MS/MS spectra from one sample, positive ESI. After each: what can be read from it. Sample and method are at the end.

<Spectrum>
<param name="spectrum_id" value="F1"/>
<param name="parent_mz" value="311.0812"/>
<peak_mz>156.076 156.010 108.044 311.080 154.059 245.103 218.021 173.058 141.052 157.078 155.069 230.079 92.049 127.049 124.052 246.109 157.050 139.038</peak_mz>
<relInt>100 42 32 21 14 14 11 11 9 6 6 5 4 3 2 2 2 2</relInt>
<assignment>"C6H10N3O2+" "C6H6NO2S+" "C6H6NO+" "precursor" "C6H8N3O2+" "C12H13N4O2+ (H2O2S lost)" "" "" "" "" "C8H11O3+" "" "C6H6N+" "" "" "" "" ""</assignment>
</Spectrum>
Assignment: Likely Sulfadimethoxine, COc1cc(NS(=O)(=O)c2ccc(N)cc2)nc(OC)n1 (C12H14N4O4S, [M+H]+). It comes off at 281 s.
Chance of each structure for C12H14N4O4S [M+H]+: Sulfadimethoxine, COc1cc(NS(=O)(=O)c2ccc(N)cc2)nc(OC)n1, p=78%; sulphamoprine, COc1cc(OC)nc(NS(=O)(=O)c2ccc(N)cc2)n1, p=9%; Sulfadoxine, COc1ncnc(NS(=O)(=O)c2ccc(N)cc2)c1OC, p=5%; other, p=8%

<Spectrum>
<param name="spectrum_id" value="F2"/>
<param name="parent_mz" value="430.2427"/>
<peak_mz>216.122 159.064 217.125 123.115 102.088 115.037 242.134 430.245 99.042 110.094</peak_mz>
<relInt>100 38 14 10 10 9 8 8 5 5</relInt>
<assignment>"C10H18NO4+" "C7H11O4+" "" "C9H15+" "" "C5H7O3+" "" "precursor" "C5H7O2+" ""</assignment>
</Spectrum>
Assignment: Likely COC(=O)CCC(=O)OCCN1C(C)(C)CC(OC(=O)CCC(=O)OC)CC1(C)C (C21H35NO8, [M+H]+). It comes off at 244 s.
Chance of each structure for C21H35NO8 [M+H]+: COC(=O)CCC(=O)OCCN1C(C)(C)CC(OC(=O)CCC(=O)OC)CC1(C)C, p=78%; other, p=22%

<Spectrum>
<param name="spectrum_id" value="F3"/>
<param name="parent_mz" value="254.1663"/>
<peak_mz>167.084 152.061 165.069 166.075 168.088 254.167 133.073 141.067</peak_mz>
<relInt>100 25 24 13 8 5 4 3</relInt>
<assignment>"C13H11+ (C3H9N3 lost)" "" "C13H9+ (C3H11N3 lost)" "" "" "precursor" "" ""</assignment>
</Spectrum>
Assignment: Ion C16H20N3+, likely [M+H]+ of C16H19N3; structure open. Likely class: Benzene and substituted derivatives. It comes off at 295 s.
Chance of each structure for C16H19N3 [M+H]+: (1-benzhydrylazetidin-3-yl)hydrazine, NNC1CN(C(c2ccccc2)c2ccccc2)C1, p=38%; 2-benzhydryl-1,1-dimethylguanidine, CN(C)C(N)=NC(c1ccccc1)c1ccccc1, p=3%; other, p=59%

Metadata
Species named by the depositors: Homo sapiens
Acquired on: maXis
Material: child mattress dust
Health: no asthma
Study: Mattress Dust
Tags: asthma
MassIVE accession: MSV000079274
